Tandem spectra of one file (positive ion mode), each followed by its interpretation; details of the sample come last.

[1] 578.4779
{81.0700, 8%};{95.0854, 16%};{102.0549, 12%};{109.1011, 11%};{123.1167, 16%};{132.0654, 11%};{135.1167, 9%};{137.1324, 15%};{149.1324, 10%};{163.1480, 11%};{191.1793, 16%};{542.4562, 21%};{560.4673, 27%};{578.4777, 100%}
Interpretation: [M+H]+ of C35H63NO5; a weak lead is CC1(C)CCCC2(C)C1CCC1(C)C2CCC2C3(C)CCC(C(CO)CC(O)C(O)C(O)C(O)CN)C3CCC21C or something close to it. RT = 599 s.
Annotated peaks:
  578.4777 precursor
  560.4673 C35H62NO4+ (H2O lost)
  542.4562 C35H60NO3+ (2 H2O lost)
  191.1793 C14H23+
  163.1480 C12H19+
  149.1324 C11H17+
  137.1324 C10H17+
  135.1167 C10H15+
  132.0654 C5H10NO3+
  123.1167 C9H15+
  109.1011 C8H13+
  102.0549 C4H8NO2+
  95.0854 C7H11+
  81.0700 C6H9+
Chance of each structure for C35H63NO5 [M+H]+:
  35-Amino-30,31,32,33,34-bacteriohopanepentol, CC(C(O)C(O)C(O)C(O)C(O)CN)C1CCC2(C)C1CCC1(C)C2CCC2C3(C)CCCC(C)(C)C3CCC21C: 0.07
  CC1(C)CCCC2(C)C1CCC1(C)C2CCC2C3(C)CCC(C(CO)CC(O)C(O)C(O)C(O)CN)C3CCC21C: 0.03
  something else: 0.90

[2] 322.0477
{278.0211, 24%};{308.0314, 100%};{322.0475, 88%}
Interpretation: Candidate ion formulas, none certain: C14H13NO6P+ (score 0.08, explains 100%). RT = 607 s

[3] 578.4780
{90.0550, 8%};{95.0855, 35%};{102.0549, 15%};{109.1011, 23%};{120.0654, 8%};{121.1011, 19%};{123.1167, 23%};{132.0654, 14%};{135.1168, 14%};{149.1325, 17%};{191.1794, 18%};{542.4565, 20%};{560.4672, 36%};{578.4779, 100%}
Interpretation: [M+H]+ of C35H63NO5; a weak lead is CC1(C)CCCC2(C)C1CCC1(C)C2CCC2C3(C)CCC(C(CO)CC(O)C(O)C(O)C(O)CN)C3CCC21C or something close to it. RT = 608 s.
Annotated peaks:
  578.4779 precursor
  560.4672 C35H62NO4+ (H2O lost)
  542.4565 C35H60NO3+ (2 H2O lost)
  191.1794 C14H23+
  149.1325 C11H17+
  135.1168 C10H15+
  132.0654 C5H10NO3+
  123.1167 C9H15+
  121.1011 C9H13+
  120.0654 C4H10NO3+
  109.1011 C8H13+
  102.0549 C4H8NO2+
  95.0855 C7H11+
  90.0550 C3H8NO2+
Chance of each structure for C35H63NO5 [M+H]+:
  CC1(C)CCCC2(C)C1CCC1(C)C2CCC2C3(C)CCC(C(CO)CC(O)C(O)C(O)C(O)CN)C3CCC21C: 0.35
  35-Amino-30,31,32,33,34-bacteriohopanepentol, CC(C(O)C(O)C(O)C(O)C(O)CN)C1CCC2(C)C1CCC1(C)C2CCC2C3(C)CCCC(C)(C)C3CCC21C: 0.08
  something else: 0.57

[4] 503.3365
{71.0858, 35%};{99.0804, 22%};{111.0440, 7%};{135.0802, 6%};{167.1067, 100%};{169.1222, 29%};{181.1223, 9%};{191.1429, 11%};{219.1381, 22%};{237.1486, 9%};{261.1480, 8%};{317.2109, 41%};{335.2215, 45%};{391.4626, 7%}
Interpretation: Ion formula probably C30H47O6+. RT = 616 s.
Annotated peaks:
  335.2215 C20H31O4+
  317.2109 C20H29O3+
  261.1480 C16H21O3+
  237.1486 C14H21O3+
  219.1381 C14H19O2+
  191.1429 C13H19O+
  181.1223 C11H17O2+
  169.1222 C10H17O2+
  167.1067 C10H15O2+
  135.0802 C9H11O+
  111.0440 C6H7O2+
  99.0804 C6H11O+
  71.0858 C5H11+
Chance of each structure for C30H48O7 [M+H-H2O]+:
  Cucurbitacin IIb, CC(C)(O)CCC(=O)C(C)(O)C1C(O)CC2(C)C3CC=C4C(CC(O)C(O)C4(C)C)C3(C)C(=O)CC12C: 0.21
  something else: 0.79

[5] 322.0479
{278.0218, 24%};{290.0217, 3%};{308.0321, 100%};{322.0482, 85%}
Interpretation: Candidate ion formulas, none certain: C14H13NO6P+ (score 0.09, explains 100%). RT = 621 s

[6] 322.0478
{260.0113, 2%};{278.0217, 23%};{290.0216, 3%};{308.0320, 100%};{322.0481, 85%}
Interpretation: Candidate ion formulas, none certain: C14H13NO6P+ (score 0.11, explains 100%); C15H13ClNO5+ (score 0.09, explains 100%). RT = 627 s

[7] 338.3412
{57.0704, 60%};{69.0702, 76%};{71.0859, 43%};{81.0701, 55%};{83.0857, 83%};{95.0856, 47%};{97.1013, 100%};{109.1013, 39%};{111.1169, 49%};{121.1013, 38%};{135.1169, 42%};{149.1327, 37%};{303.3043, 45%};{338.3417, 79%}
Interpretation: C22H44NO+; most likely C22H43NO as [M+H]+. No structure assigned. Class: Fatty Acyls. RT = 627 s.
Annotated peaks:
  338.3417 precursor
  303.3043 C22H39+ (H2O + NH3 lost)
  149.1327 C11H17+
  135.1169 C10H15+
  121.1013 C9H13+
  111.1169 C8H15+
  109.1013 C8H13+
  97.1013 C7H13+
  95.0856 C7H11+
  83.0857 C6H11+
  81.0701 C6H9+
  71.0859 C5H11+
  69.0702 C5H9+
  57.0704 C4H9+

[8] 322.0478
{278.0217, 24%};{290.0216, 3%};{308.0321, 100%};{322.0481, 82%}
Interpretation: Candidate ion formulas, none certain: C14H13NO6P+ (score 0.11, explains 100%); C15H13ClNO5+ (score 0.08, explains 100%). RT = 633 s

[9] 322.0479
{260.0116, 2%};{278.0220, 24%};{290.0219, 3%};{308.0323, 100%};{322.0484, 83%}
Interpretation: Not annotated. RT = 639 s

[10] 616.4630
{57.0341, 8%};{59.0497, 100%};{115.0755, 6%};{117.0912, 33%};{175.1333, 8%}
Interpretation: [M+NH4]+ of C30H62O11, probably PPG (10), CC(O)COC(C)COC(C)COC(C)COC(C)COC(C)COC(C)COC(C)COC(C)COC(C)CO. RT = 644 s.
Annotated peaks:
  175.1333 C9H19O3+
  117.0912 C6H13O2+
  115.0755 C6H11O2+
  59.0497 C3H7O+
  57.0341 C3H5O+
Chance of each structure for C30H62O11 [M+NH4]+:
  PPG (10), CC(O)COC(C)COC(C)COC(C)COC(C)COC(C)COC(C)COC(C)COC(C)COC(C)CO: 0.72
  CC(O)COC(C)COC(C)COC(C)COC(C)COCC(C)OCC(C)OCC(C)OCC(C)OCC(C)O: 0.06
  something else: 0.22

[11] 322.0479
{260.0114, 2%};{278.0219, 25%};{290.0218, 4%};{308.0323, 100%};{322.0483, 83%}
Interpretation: No annotation. RT = 646 s

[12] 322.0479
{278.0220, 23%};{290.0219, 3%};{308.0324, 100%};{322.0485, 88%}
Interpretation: No confident match or formula. RT = 652 s

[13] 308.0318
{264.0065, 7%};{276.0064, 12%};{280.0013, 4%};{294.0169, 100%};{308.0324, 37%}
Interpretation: Ion formula probably C14H11ClNO5+. RT = 654 s.
Annotated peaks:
  308.0324 precursor
  294.0169 C13H9ClNO5+ (CH2 lost)
  280.0013 C12H7ClNO5+ (C2H4 lost)
  276.0064 C13H7ClNO4+ (CH4O lost)
  264.0065 C12H7ClNO4+ (C2H4O lost)

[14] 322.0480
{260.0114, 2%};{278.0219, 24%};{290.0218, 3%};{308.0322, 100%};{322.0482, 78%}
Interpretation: Unassigned. RT = 658 s

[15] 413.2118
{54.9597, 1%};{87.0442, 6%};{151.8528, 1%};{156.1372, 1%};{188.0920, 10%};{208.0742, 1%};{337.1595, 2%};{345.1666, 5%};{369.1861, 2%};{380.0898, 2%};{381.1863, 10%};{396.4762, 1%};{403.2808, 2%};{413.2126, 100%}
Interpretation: Candidate ion formulas, none certain: C16H33N2O10+ (score 0.12, explains 53%). Precursor loses CH4O to 381.1863. Fragments with one fitting formula: 87.0442 C4H7O2+. RT = 663 s

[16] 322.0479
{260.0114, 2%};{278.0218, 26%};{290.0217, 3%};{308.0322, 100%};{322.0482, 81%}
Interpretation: No confident match or formula. RT = 665 s

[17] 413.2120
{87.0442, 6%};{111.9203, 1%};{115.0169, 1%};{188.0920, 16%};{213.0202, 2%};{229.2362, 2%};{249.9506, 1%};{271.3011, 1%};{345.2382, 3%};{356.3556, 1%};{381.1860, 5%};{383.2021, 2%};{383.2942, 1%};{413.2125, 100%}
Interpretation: Precursor loses CH2O to 383.2021, CH4O to 381.1860. Fragments with one fitting formula: 87.0442 C4H7O2+. RT = 670 s

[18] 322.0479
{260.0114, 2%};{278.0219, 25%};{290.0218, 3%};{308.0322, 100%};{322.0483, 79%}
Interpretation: Not annotated. RT = 671 s

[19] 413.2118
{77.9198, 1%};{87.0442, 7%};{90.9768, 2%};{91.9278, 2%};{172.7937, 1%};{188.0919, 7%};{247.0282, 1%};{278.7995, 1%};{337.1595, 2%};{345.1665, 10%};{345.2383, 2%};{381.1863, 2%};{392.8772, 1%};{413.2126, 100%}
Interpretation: Candidate ion formulas, none certain: C16H33N2O10+ (score 0.16, explains 42%). Precursor loses CH4O to 381.1863. Fragments with one fitting formula: 87.0442 C4H7O2+. RT = 676 s

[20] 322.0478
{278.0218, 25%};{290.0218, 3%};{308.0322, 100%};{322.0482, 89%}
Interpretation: No annotation. RT = 685 s

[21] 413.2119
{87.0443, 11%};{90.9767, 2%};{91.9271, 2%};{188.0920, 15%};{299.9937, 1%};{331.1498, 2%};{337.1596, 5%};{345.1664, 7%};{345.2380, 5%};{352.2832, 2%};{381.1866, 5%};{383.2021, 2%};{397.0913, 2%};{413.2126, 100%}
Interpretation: Candidate ion formulas, none certain: C16H33N2O10+ (score 0.18, explains 53%). Precursor loses CH2O to 383.2021, CH4O to 381.1866. Fragments with one fitting formula: 87.0443 C4H7O2+. RT = 691 s

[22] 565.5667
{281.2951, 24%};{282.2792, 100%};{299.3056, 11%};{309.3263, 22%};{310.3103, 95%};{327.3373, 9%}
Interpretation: Likely N-[2-(hexadecanoylamino)ethyl]octadecanamide, CCCCCCCCCCCCCCCCCC(=O)NCCNC(=O)CCCCCCCCCCCCCCC or a close isomer (C36H72N2O2, [M+H]+). RT = 691 s.
Annotated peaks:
  327.3373 C20H43N2O+
  310.3103 C20H40NO+
  309.3263 C20H41N2+
  299.3056 C18H39N2O+
  282.2792 C18H36NO+
  281.2951 C18H37N2+
Chance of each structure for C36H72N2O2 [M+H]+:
  N-[2-(hexadecanoylamino)ethyl]octadecanamide, CCCCCCCCCCCCCCCCCC(=O)NCCNC(=O)CCCCCCCCCCCCCCC: 0.73
  something else: 0.27

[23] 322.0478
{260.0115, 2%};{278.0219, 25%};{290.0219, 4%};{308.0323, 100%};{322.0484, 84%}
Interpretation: Candidate ion formulas, none certain: C15H13ClNO5+ (score 0.09, explains 100%); C14H13NO6P+ (score 0.08, explains 100%). RT = 693 s

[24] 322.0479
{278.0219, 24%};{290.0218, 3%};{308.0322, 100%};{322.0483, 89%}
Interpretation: No confident match or formula. RT = 699 s

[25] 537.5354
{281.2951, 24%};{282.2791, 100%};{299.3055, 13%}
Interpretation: Likely N-[2-(hexadecanoylamino)ethyl]hexadecanamide, CCCCCCCCCCCCCCCC(=O)NCCNC(=O)CCCCCCCCCCCCCCC or a close isomer (C34H68N2O2, [M+H]+). RT = 700 s.
Annotated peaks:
  299.3055 C18H39N2O+
  282.2791 C18H36NO+
  281.2951 C18H37N2+
Chance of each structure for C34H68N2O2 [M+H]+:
  N-[2-(hexadecanoylamino)ethyl]hexadecanamide, CCCCCCCCCCCCCCCC(=O)NCCNC(=O)CCCCCCCCCCCCCCC: 0.73
  2-hexyl-N-[2-(2-hexyldecanoylamino)ethyl]decanamide, CCCCCCCCC(CCCCCC)C(=O)NCCNC(=O)C(CCCCCC)CCCCCCCC: 0.04
  something else: 0.23

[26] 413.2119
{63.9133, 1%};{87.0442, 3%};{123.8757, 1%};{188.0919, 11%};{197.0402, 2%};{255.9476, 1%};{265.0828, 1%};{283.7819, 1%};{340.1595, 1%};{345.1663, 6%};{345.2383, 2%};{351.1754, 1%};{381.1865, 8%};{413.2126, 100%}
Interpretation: Candidate ion formulas, none certain: C16H33N2O10+ (score 0.17, explains 52%). Precursor loses CH4O to 381.1865. Fragments with one fitting formula: 87.0442 C4H7O2+. RT = 701 s

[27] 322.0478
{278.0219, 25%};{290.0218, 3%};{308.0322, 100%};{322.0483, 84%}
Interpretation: Candidate ion formulas, none certain: C14H13NO6P+ (score 0.09, explains 100%); C15H13ClNO5+ (score 0.08, explains 100%). RT = 705 s

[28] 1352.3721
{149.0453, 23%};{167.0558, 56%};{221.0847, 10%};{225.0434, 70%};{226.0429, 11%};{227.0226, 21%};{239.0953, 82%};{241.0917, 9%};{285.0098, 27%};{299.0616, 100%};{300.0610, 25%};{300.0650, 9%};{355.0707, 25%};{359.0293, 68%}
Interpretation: Likely siloxane background ion. RT = 710 s

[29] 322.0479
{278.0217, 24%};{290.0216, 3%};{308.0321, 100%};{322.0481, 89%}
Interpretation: Candidate ion formulas, none certain: C14H13NO6P+ (score 0.09, explains 100%). RT = 712 s

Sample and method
Species: Methylobacter tundripaludum
Acquired on: Q-Exactive
Study design: Non-targeted MS/MS screening of natural products from the methanotroph Methylobacter tundripaludum. Wild type, a knockout mutant and 15N-labelled cultures were analysed, along with chromatographic fractions for structure elucidation.
Preparation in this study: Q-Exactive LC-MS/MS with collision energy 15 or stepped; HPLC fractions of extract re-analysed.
Genotype: wild type
Dataset: Methylobacter Natural Product Discovery
